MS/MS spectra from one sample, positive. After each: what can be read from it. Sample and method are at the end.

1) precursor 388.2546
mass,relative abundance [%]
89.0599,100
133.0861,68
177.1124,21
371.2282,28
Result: Precursor loses NH3 to 371.2282. Tentatively Octaethylene glycol, OCCOCCOCCOCCOCCOCCOCCOCCO (C16H34O9, [M+NH4]+). Retention time: 3.6 min.
Structure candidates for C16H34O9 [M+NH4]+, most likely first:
  Octaethylene glycol, OCCOCCOCCOCCOCCOCCOCCOCCO 0.60
  not listed 0.40

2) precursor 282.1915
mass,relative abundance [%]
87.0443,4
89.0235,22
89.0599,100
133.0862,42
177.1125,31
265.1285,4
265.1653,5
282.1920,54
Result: Likely 18-Crown-6, C1COCCOCCOCCOCCOCCO1 (C12H24O6, [M+NH4]+). Retention time: 3.6 min.
Structure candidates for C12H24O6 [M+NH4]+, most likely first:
  18-Crown-6, C1COCCOCCOCCOCCOCCO1 0.79
  not listed 0.21

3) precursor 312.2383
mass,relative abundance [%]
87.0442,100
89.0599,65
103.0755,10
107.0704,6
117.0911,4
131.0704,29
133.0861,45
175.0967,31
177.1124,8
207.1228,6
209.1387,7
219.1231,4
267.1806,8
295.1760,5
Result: C14H34NO6+; most likely C14H30O6 as [M+NH4]+. No structure assigned. Retention time: 3.9 min.

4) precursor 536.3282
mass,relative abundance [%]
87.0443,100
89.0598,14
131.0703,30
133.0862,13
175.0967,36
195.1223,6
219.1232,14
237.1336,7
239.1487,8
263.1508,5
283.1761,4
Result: C22H50NO13+; most likely C22H46O13 as [M+NH4]+. No structure assigned. This scan alone may not settle the call. Retention time: 3.9 min.

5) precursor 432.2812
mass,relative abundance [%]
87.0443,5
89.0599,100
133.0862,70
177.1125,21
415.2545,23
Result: Precursor loses NH3 to 415.2545. Likely Nonaethylene glycol, OCCOCCOCCOCCOCCOCCOCCOCCOCCO (C18H38O10, [M+NH4]+). Retention time: 3.9 min.
Structure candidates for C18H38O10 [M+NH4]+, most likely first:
  Nonaethylene glycol, OCCOCCOCCOCCOCCOCCOCCOCCOCCO 0.72
  not listed 0.28

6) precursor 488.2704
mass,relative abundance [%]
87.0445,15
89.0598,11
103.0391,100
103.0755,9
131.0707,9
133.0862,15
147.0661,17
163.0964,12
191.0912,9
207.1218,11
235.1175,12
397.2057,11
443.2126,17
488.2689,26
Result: Precursor loses C2H7N to 443.2126. C20H42NO12+; most likely C20H38O12 as [M+NH4]+. No structure assigned. Class: Carboxylic acids and derivatives. Retention time: 4.0 min.
Structure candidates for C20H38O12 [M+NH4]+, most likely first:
  CCOC(=O)COCCOCCOCCOCCOCCOCCOCCOCC(=O)O (in silico) 0.15
  COC(=O)CCOCCOCCOCCOCCOCCOCCOCCOCC(=O)O 0.13
  COC(=O)COCCOCCOCCOCCOCCOCCOCCOCC(=O)OC 0.04
  CC(=O)OCCOCCOCCOCCOCCOCCOCCOCCOCC(=O)O 0.03
  not listed 0.65

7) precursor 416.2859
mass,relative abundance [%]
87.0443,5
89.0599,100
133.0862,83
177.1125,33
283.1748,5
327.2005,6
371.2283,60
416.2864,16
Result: Precursor loses C2H7N to 371.2283. C18H42NO9+; most likely C18H38O9 as [M+NH4]+. No structure assigned. Retention time: 3.6 min.
Structure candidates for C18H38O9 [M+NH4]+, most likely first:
  3,6,9,12,15,18,21,24-octaoxahexacosan-1-ol, CCOCCOCCOCCOCCOCCOCCOCCOCCO 0.41
  not listed 0.59

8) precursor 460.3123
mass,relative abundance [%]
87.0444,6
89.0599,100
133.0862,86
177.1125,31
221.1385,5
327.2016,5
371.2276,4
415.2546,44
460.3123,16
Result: Precursor loses C2H7N to 415.2546. Fragment formulas: 415.2546 C18H39O10+, 177.1125 C8H17O4+, 133.0862 C6H13O3+, 89.0599 C4H9O2+. Tentatively PEG-10EO, CCOCCOCCOCCOCCOCCOCCOCCOCCOCCO (C20H42O10, [M+NH4]+). Retention time: 3.8 min.
Structure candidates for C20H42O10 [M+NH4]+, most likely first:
  PEG-10EO, CCOCCOCCOCCOCCOCCOCCOCCOCCOCCO 0.55
  not listed 0.45

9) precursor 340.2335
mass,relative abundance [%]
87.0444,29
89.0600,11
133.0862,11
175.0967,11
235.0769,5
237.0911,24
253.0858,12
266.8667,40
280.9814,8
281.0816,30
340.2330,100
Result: Ion formula C15H34NO7+; adduct and structure open. Another ion of the same compound would help confirm this. Retention time: 3.9 min.

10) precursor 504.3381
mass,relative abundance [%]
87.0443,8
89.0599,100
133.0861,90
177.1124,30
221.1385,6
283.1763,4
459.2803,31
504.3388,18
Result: Precursor loses C2H7N to 459.2803. Tentatively CCOCCOCCOCCOCCOCCOCCOCCOCCOCCOCCO (C22H46O11, [M+NH4]+). Retention time: 4.1 min.
Structure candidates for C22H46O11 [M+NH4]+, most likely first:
  CCOCCOCCOCCOCCOCCOCCOCCOCCOCCOCCO 0.64
  OCCOCCOCCOCCOCCCCOCCOCCOCCOCCOCCO 0.03
  not listed 0.33

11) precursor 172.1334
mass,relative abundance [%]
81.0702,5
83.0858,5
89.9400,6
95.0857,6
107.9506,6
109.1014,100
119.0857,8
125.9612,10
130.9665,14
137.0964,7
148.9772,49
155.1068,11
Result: Precursor loses NH3 to 155.1068. C9H18NO2+; most likely C9H14O2 as [M+NH4]+. No structure assigned. Retention time: 4.2 min.

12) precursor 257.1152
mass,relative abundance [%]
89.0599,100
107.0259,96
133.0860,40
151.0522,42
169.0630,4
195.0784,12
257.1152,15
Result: Tentatively 2-[2-[2-[2-(2-chloroethoxy)ethoxy]ethoxy]ethoxy]ethanol, OCCOCCOCCOCCOCCCl (C10H21ClO5, [M+H]+). Retention time: 4.1 min.
Structure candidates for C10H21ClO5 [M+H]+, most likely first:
  2-[2-[2-[2-(2-chloroethoxy)ethoxy]ethoxy]ethoxy]ethanol, OCCOCCOCCOCCOCCCl 0.65
  not listed 0.35

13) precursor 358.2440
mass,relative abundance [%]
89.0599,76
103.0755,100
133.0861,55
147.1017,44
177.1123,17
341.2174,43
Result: Precursor loses NH3 to 341.2174. Likely COCCOCCOCCOCCOCCOCCOCCO (C15H32O8, [M+NH4]+). Retention time: 4.0 min.
Structure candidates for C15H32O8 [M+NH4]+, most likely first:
  COCCOCCOCCOCCOCCOCCOCCO 0.76
  not listed 0.24

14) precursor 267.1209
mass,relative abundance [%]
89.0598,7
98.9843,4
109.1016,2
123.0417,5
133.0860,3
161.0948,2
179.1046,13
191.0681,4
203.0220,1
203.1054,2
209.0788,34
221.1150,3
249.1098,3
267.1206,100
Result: C12H20NaO5+; most likely C12H20O5 as [M+Na]+. No structure assigned. Retention time: 3.8 min.

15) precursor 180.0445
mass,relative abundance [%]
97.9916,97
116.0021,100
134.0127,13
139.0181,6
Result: Likely calcium adduct ion: CaC6H10N3O+. Retention time: 3.6 min.

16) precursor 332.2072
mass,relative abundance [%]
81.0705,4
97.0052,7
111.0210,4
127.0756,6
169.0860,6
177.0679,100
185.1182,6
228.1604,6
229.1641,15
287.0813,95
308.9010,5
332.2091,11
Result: Best ion formula, uncertain: C16H30NO6+. This scan alone may not settle the call. Some main peaks are unassigned, so the spectrum may be mixed. Retention time: 3.6 min.

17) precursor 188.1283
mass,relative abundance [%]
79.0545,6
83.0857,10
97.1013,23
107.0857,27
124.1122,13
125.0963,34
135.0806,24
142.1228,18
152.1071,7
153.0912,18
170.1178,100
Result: Precursor loses H2O to 170.1178, H2O + NH3 to 153.0912, CH2O2 to 142.1228, CH2O2 + H2O to 124.1122. Tentatively 9-amino-9-oxononanoic acid, NC(=O)CCCCCCCC(=O)O (C9H17NO3, [M+H]+). Retention time: 4.1 min.
Structure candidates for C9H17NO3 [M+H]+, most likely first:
  9-amino-9-oxononanoic acid, NC(=O)CCCCCCCC(=O)O 0.53
  8-amino-7-oxononanoic acid, CC(N)C(=O)CCCCCC(=O)O 0.07
  8-amino-2-methyl-8-oxooctanoic acid, CC(CCCCCC(N)=O)C(=O)O 0.05
  not listed 0.35

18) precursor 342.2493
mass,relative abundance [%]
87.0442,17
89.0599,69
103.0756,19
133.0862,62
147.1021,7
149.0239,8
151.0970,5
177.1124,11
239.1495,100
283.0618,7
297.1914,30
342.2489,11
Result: Precursor loses C2H7N to 297.1914. Fragment formulas: 297.1914 C13H29O7+, 239.1495 C10H23O6+, 133.0862 C6H13O3+, 89.0599 C4H9O2+. C15H36NO7+; most likely C15H32O7 as [M+NH4]+. No structure assigned. Retention time: 3.6 min.

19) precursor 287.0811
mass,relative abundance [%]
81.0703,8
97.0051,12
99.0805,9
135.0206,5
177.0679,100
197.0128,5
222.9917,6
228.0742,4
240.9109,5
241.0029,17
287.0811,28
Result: Fragments: 177.0679 C7H14O3P+, 99.0805 C6H11O+, 97.0051 CH6O3P+. Likely CCC1(COP(C)(=O)OC)COP(C)(=O)OC1 (C9H20O6P2, [M+H]+). Retention time: 3.6 min.
Structure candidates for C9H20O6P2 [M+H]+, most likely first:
  CCC1(COP(C)(=O)OC)COP(C)(=O)OC1 0.76
  not listed 0.24

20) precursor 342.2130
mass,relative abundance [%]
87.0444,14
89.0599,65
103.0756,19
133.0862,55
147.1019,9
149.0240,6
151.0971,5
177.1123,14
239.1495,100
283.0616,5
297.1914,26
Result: Precursor loses CH3NO to 297.1914. Assigned ions: 297.1914 C13H29O7+, 239.1495 C10H23O6+, 133.0862 C6H13O3+, 103.0756 C5H11O2+, 89.0599 C4H9O2+, 87.0444 C4H7O2+. C14H32NO8+; most likely C14H28O8 as [M+NH4]+. No structure assigned. Retention time: 3.7 min.
Structure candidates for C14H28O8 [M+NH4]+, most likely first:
  COC(=O)CCOCCOCCOCCOCCOCCO 0.05
  CC(C)(OCCOCCOCCOCCOCCO)C(=O)O (in silico) 0.04
  formylmethyl hexaethylene glycol, O=CCOCCOCCOCCOCCOCCOCCO 0.03
  not listed 0.88

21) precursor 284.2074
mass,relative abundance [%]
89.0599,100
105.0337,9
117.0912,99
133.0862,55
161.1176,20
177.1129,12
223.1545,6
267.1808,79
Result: Precursor loses NH3 to 267.1808. Assigned ions: 117.0912 C6H13O2+, 89.0599 C4H9O2+. Tentatively 3,6,9,12,15-Pentaoxaheptadecan-1-ol, CCOCCOCCOCCOCCOCCO (C12H26O6, [M+NH4]+). Class: Organooxygen compounds. Retention time: 3.9 min.
Structure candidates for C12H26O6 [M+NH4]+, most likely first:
  3,6,9,12,15-Pentaoxaheptadecan-1-ol, CCOCCOCCOCCOCCOCCO 0.60
  not listed 0.40

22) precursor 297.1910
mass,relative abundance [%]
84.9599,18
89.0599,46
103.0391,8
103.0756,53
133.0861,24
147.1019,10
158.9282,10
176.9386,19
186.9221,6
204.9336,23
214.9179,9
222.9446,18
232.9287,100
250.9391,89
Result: C13H29O7+; most likely C13H28O7 as [M+H]+. No structure assigned. Some main peaks are unassigned, so the spectrum may be mixed. Retention time: 3.6 min.

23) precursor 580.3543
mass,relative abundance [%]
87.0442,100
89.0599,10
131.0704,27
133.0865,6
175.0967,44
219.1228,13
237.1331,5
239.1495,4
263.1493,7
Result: Assigned ions: 175.0967 C8H15O4+, 87.0442 C4H7O2+. Best ion formula, uncertain: C24H54NO14+. Class: Organooxygen compounds. Retention time: 4.1 min.
Structure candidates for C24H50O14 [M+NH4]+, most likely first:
  OCCOCCOCCOCCOCCOCCOCCOCCOCCOCCOCCOCCOO 0.19
  OCCOCCOCCOCCOCCOCCOOCCOCCOCCOCCOCCOCCO 0.04
  not listed 0.77

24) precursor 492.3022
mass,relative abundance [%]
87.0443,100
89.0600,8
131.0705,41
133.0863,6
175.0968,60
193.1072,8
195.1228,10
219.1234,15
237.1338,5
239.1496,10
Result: Best ion formula, uncertain: C20H46NO12+. Retention time: 3.7 min.

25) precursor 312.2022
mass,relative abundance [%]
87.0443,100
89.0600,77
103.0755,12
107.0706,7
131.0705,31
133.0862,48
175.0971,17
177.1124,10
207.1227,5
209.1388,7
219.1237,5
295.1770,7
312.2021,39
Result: Fragment formulas: 89.0600 C4H9O2+, 87.0443 C4H7O2+. C13H30NO7+; most likely C13H26O7 as [M+NH4]+. No structure assigned. Retention time: 3.9 min.
Structure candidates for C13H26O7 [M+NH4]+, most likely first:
  COCCOCCOCCOCCOCCC(=O)OC 0.29
  OCCOCCOCCOCCOCCOCC1CO1 0.04
  COCCOCCOCCOCCOCCOCC=O 0.04
  not listed 0.63

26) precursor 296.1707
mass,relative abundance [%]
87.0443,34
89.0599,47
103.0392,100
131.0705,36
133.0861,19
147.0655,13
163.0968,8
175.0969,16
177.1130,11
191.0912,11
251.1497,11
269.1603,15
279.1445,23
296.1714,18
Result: Precursor loses NH3 to 279.1445, HCN to 269.1603, CH3NO to 251.1497. Tentatively 1,4,7,10,13,16-hexaoxacyclooctadecan-2-one, O=C1COCCOCCOCCOCCOCCO1 (C12H22O7, [M+NH4]+). Retention time: 3.6 min.
Structure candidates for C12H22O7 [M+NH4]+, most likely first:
  1,4,7,10,13,16-hexaoxacyclooctadecan-2-one, O=C1COCCOCCOCCOCCOCCO1 0.66
  not listed 0.34

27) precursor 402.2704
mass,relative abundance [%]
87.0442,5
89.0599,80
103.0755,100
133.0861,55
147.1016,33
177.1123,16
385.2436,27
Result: Precursor loses NH3 to 385.2436. Likely COCCOCCOCCOCCOCCOCCOCCOCCO (C17H36O9, [M+NH4]+). Retention time: 4.2 min.
Structure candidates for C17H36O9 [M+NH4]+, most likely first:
  COCCOCCOCCOCCOCCOCCOCCOCCO 0.77
  not listed 0.23

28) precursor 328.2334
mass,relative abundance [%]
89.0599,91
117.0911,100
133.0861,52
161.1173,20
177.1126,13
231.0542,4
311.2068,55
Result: Precursor loses NH3 to 311.2068. Main product ions: 311.2068 C14H31O7+, 133.0861 C6H13O3+, 117.0911 C6H13O2+, 89.0599 C4H9O2+. Likely CCOCCOCCOCCOCCOCCOCCO (C14H30O7, [M+NH4]+). Class: Organooxygen compounds. Retention time: 4.2 min.
Structure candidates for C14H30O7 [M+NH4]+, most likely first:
  CCOCCOCCOCCOCCOCCOCCO 0.73
  not listed 0.27

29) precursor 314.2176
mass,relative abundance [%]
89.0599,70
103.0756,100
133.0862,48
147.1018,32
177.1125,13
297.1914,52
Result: Precursor loses NH3 to 297.1914. Fragment formulas: 103.0756 C5H11O2+, 89.0599 C4H9O2+. Likely hexaethylene glycol monomethyl ether, COCCOCCOCCOCCOCCOCCO (C13H28O7, [M+NH4]+). Retention time: 3.6 min.
Structure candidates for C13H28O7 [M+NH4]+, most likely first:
  hexaethylene glycol monomethyl ether, COCCOCCOCCOCCOCCOCCO 0.80
  not listed 0.20

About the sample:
Instrument: Q Exactive
Run details: run type: blank
Data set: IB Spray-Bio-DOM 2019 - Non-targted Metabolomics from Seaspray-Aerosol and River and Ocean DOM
